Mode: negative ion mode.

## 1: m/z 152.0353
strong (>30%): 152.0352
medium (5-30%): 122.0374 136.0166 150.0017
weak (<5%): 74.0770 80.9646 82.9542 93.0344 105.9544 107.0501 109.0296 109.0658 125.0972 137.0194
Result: [M-H]- of C7H7NO3; a weak lead is 4-methyl-2-nitrophenol, Cc1ccc(O)c([N+](=O)[O-])c1 or something close to it. Observed at 8.1 min. Collision energy 30.

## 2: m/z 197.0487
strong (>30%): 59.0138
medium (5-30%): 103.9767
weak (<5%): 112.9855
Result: Candidate ion formulas, none certain: C6H13O5S- 0.85; C8H10N2O2P- 0.08. The first would be C6H14O5S as [M-H]-. By mass alone: 59.0138 C2H3O2-. Observed at 8.1 min. Collision energy 30.

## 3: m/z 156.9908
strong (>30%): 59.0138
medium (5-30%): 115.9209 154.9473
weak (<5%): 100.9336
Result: Precursor loses H3PO4 to 59.0138. By mass alone: 59.0138 C2H3O2-. The spectrum may be mixed. Observed at 8.1 min. Collision energy 30.

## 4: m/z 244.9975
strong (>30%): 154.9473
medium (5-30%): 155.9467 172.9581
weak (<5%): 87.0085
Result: Likely inorganic or metal-containing ion. (p = 0.80). Observed at 8.1 min. Collision energy 30.

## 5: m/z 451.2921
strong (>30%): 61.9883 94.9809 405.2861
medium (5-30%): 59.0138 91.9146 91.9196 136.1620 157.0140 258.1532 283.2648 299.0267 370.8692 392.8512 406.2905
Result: Precursor loses CH2O2 to 405.2861. By mass alone: 157.0140 C6H5O5-, 59.0138 C2H3O2-. Observed at 8.2 min. Collision energy 30.

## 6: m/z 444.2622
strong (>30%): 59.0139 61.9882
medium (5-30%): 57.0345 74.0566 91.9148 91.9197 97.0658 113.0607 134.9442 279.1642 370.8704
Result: By mass alone: 113.0607 C6H9O2-, 97.0658 C6H9O-, 59.0139 C2H3O2-, 57.0345 C3H5O-. Observed at 8.2 min. Collision energy 30.

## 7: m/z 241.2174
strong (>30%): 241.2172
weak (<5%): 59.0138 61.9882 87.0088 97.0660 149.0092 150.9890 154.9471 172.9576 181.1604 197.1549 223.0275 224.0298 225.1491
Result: Best ion formula, uncertain: C15H29O2-. Observed at 8.3 min. Collision energy 30.

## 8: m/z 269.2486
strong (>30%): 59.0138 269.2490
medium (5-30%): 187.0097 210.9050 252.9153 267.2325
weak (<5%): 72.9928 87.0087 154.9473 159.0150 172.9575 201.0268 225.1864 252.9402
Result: Ion C17H33O2-, likely [M-H]- of C17H34O2; structure open. Observed at 8.3 min. Collision energy 30.

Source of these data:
Source: Homo sapiens
MS platform: Thermo Q Exactive Orbitrap
Clinical group: healthy control
Treatment: ayahuasca
Material: blood serum
Sample: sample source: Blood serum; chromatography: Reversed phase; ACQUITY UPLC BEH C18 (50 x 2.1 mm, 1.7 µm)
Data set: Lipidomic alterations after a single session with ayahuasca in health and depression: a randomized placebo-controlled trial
